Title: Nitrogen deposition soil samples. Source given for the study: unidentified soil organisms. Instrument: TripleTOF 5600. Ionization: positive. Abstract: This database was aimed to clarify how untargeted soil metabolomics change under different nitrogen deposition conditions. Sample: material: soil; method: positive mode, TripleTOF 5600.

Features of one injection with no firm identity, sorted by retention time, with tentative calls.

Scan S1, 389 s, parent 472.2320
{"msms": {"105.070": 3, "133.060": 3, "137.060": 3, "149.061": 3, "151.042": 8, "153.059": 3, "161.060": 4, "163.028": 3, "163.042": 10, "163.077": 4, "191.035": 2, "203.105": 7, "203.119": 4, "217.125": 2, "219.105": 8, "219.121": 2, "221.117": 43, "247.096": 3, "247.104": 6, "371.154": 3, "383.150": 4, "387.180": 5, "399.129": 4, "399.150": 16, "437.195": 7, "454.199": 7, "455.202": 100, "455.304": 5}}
Ion C26H34NO7+, likely [M+NH4]+ of C26H30O7; structure open.

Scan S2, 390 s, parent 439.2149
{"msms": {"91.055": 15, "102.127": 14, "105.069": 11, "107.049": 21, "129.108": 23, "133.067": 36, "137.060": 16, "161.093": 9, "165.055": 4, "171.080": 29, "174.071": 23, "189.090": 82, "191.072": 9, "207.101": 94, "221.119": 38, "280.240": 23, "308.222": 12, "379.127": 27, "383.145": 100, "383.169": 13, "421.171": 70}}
Low-mass fragments fit 102.127 C6H16N+, 91.055 C7H7+.

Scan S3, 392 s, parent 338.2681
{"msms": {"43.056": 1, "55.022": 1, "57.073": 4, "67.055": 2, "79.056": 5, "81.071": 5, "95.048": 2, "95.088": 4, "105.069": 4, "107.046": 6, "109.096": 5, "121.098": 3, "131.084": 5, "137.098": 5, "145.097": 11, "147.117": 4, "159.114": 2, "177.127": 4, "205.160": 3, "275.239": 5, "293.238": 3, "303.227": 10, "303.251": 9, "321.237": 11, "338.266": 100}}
The ion is C20H36NO3+.

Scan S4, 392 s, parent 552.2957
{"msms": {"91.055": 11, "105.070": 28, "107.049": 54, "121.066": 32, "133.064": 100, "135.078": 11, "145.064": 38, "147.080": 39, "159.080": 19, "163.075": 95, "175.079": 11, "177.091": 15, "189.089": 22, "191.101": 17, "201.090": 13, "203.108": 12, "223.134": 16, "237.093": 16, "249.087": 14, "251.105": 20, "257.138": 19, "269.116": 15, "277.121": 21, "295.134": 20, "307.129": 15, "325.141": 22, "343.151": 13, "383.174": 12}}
Low-mass fragments fit 105.070 C8H9+.

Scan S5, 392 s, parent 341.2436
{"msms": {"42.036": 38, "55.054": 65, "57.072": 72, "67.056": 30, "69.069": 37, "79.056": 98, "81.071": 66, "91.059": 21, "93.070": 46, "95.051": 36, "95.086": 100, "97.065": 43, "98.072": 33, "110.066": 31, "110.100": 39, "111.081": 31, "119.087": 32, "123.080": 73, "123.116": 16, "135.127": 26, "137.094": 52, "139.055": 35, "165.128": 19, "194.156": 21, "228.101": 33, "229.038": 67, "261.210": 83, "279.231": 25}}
Low-mass fragments fit 111.081 C7H11O+, 95.086 C7H11+, 93.070 C7H9+, 81.071 C6H9+, 79.056 C6H7+, 69.069 C5H9+, 55.054 C4H7+. Formula candidates: C18H33N2O4+ 0.27.

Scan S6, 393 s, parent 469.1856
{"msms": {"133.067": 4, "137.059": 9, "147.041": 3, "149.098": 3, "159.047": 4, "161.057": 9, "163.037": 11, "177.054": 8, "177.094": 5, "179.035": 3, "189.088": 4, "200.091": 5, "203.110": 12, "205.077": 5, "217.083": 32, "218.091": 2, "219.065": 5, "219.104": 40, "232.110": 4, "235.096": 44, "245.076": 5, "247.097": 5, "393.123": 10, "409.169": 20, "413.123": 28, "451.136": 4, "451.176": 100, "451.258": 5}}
Tentative composition C26H29O8+. (p = 0.58).
Annotated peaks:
- 451.176 C26H27O7+ (loss of H2O)
- 413.123 C22H21O8+ (loss of C4H8)
- 247.097 C14H15O4+
- 235.096 C13H15O4+
- 219.104 C13H15O3+
- 219.065 C12H11O4+
- 177.054 C10H9O3+
- 137.059 C8H9O2+

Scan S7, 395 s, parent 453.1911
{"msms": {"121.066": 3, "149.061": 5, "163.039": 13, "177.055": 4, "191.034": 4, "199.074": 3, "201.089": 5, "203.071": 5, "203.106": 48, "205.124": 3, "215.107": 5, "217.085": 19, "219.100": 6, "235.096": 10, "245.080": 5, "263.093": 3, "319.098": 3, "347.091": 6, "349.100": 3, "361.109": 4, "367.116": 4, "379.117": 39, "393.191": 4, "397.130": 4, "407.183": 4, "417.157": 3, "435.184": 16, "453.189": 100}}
Tentative composition C26H29O7+. Possibly formed in the source. (p = 0.84).
Annotated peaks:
- 453.189 precursor
- 435.184 C26H27O6+ (loss of H2O)
- 407.183 C25H27O5+ (loss of CH2O2)
- 397.130 C22H21O7+ (loss of C4H8)
- 379.117 C22H19O6+ (loss of C4H10O)
- 367.116 C21H19O6+ (loss of C5H10O)
- 319.098 C20H15O4+
- 263.093 C14H15O5+
- 245.080 C14H13O4+
- 235.096 C13H15O4+
- 219.100 C13H15O3+
- 217.085 C13H13O3+
- 215.107 C14H15O2+
- 205.124 C13H17O2+
- 203.106 C13H15O2+
- 203.071 C12H11O3+
- 201.089 C13H13O2+
- 199.074 C13H11O2+
- 191.034 C10H7O4+
- 177.055 C10H9O3+
- 163.039 C9H7O3+
- 149.061 C9H9O2+
- 121.066 C8H9O+

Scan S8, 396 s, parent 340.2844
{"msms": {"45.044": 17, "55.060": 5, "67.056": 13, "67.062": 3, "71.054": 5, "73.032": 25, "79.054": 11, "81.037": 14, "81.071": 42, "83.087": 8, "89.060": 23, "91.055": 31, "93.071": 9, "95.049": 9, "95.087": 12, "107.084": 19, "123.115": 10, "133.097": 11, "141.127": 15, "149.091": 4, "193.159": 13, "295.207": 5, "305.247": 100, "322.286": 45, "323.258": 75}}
Ion C20H38NO3+, likely [M+NH4]+ of C20H34O3; structure open. (p = 0.93).
Annotated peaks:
- 323.258 C20H35O3+ (loss of NH3)
- 305.247 C20H33O2+ (loss of H2O + NH3)
- 193.159 C13H21O+
- 141.127 C9H17O+
- 95.049 C6H7O+
- 93.071 C7H9+
- 91.055 C7H7+
- 83.087 C6H11+
- 81.071 C6H9+
- 79.054 C6H7+
- 67.056 C5H7+
Candidates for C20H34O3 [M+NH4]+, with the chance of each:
- 9-(5-heptylfuran-2-yl)nonanoic acid, CCCCCCCc1ccc(CCCCCCCCC(=O)O)o1 0.10
- 9-(5-hexyl-3-methylfuran-2-yl)nonanoic acid, CCCCCCc1cc(C)c(CCCCCCCCC(=O)O)o1 0.06
- other 0.84

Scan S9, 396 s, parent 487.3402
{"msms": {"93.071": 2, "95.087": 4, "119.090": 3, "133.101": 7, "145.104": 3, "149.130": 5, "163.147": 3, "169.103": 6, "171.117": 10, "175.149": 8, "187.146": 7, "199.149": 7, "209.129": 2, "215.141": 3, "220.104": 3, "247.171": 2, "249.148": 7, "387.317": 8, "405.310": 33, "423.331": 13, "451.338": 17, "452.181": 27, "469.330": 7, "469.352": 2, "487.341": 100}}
Tentative composition C30H47O5+.

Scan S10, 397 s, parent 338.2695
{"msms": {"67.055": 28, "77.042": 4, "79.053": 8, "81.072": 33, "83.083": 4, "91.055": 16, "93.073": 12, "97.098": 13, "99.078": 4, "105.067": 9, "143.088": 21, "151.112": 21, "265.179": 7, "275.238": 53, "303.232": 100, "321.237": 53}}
The ion is C20H36NO3+. A better scan would help confirm this. (p = 0.97).
Annotated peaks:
- 303.232 C20H31O2+ (loss of H2O + NH3)
- 275.238 C19H31O+ (loss of CH5NO2)
- 265.179 C16H25O3+ (loss of C4H11N)
- 151.112 C10H15O+
- 91.055 C7H7+
- 79.053 C6H7+
- 67.055 C5H7+
Candidates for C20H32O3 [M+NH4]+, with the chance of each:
- CC1=CC(=O)CC2C1(C)CCC(C)C2(C)CCC(C)CC(=O)O 0.38
- other 0.62

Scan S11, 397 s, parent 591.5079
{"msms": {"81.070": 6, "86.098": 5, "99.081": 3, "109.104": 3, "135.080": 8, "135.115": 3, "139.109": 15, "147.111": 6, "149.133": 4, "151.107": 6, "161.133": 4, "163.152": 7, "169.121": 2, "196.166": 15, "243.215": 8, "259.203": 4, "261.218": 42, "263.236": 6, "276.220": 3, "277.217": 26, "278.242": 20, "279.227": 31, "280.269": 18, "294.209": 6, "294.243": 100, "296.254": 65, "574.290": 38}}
Tentative composition C36H67N2O4+. This ion alone may not settle the call. (p = 0.55).
Annotated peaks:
- 294.243 C18H32NO2+
- 279.227 C13H31N2O4+
- 277.217 C18H29O2+
- 263.236 C18H31O+
- 261.218 C13H29N2O3+
- 259.203 C13H27N2O3+
- 161.133 C12H17+
- 151.107 C5H15N2O3+
- 149.133 C11H17+
- 135.080 C9H11O+
- 81.070 C6H9+

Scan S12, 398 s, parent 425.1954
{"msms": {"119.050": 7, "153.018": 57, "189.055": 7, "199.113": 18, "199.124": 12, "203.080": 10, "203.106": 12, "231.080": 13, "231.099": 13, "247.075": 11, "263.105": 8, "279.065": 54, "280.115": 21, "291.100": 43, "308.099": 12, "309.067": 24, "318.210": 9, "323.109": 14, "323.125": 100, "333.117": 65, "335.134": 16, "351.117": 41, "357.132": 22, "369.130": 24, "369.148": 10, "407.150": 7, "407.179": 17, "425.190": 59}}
Neutral losses: C5H8 to 357.132.

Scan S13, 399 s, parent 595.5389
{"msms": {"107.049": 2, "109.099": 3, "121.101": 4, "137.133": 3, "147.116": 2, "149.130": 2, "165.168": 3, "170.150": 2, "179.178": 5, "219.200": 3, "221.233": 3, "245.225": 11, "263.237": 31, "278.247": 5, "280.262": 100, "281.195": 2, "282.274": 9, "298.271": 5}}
Tentative composition C36H71N2O4+. (p = 0.65).
Annotated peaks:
- 298.271 C18H36NO2+
- 280.262 C18H34NO+
- 278.247 C18H32NO+
- 263.237 C18H31O+

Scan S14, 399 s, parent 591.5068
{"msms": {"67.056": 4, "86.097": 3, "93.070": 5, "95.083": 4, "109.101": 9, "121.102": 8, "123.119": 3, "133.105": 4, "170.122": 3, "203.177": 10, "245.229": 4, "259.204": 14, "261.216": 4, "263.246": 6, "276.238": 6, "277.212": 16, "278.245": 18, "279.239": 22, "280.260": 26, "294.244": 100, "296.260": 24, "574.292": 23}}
Tentative composition C36H67N2O4+. This ion alone may not settle the call. (p = 0.53).
Annotated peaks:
- 296.260 C18H34NO2+
- 294.244 C18H32NO2+
- 277.212 C13H29N2O4+
- 263.246 C17H31N2+
- 259.204 C18H27O+
- 203.177 C10H23N2O2+
- 121.102 C9H13+
- 109.101 C8H13+
- 93.070 C7H9+

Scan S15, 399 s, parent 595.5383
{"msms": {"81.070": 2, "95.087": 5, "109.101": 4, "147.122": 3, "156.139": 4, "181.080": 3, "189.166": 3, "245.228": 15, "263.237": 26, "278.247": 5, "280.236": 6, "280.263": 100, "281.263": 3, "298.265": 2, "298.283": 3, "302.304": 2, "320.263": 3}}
Tentative composition C36H71N2O4+. (p = 0.65).
Annotated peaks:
- 280.263 C18H34NO+
- 278.247 C18H32NO+
- 263.237 C18H31O+
- 245.228 C18H29+
- 109.101 C8H13+
- 95.087 C7H11+

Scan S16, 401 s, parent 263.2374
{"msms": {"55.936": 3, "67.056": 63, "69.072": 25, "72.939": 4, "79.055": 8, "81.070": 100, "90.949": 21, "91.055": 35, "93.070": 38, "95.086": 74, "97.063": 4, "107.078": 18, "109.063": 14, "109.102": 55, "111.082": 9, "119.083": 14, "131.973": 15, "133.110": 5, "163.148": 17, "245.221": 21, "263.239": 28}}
The ion is C18H31O+. A better scan would help confirm this. (p = 0.95).
Annotated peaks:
- 263.239 precursor
- 163.148 C12H19+
- 111.082 C7H11O+
- 109.102 C8H13+
- 95.086 C7H11+
- 93.070 C7H9+
- 91.055 C7H7+
- 81.070 C6H9+
- 79.055 C6H7+
- 67.056 C5H7+

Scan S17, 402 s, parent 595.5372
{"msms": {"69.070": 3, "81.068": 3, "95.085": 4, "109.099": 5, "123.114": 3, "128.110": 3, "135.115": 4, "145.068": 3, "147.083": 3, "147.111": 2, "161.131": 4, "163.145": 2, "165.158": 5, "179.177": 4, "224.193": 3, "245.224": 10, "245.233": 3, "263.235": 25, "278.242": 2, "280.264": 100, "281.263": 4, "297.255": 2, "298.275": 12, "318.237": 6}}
Tentative composition C36H71N2O4+. (p = 0.65).
Annotated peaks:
- 298.275 C18H36NO2+
- 280.264 C18H34NO+
- 245.224 C13H29N2O2+
- 95.085 C7H11+

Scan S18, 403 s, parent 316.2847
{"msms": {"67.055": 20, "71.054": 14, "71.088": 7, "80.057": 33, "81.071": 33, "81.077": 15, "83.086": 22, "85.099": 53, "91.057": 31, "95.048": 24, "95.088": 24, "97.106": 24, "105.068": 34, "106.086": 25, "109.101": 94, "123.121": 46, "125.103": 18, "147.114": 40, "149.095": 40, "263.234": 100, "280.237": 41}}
Tentative composition C18H38NO3+.

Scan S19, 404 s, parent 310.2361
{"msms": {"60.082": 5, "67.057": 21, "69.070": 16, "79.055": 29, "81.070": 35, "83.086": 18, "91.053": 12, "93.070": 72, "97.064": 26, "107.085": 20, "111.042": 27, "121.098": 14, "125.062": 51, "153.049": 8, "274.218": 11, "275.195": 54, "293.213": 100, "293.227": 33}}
Tentative composition C18H32NO3+. (p = 0.71).
Annotated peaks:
- 293.213 C18H29O3+ (loss of NH3)
- 274.218 C18H28NO+ (loss of 2 H2O)
- 107.085 C8H11+
- 97.064 C6H9O+
- 93.070 C7H9+
- 83.086 C6H11+
- 81.070 C6H9+
- 79.055 C6H7+
- 69.070 C5H9+
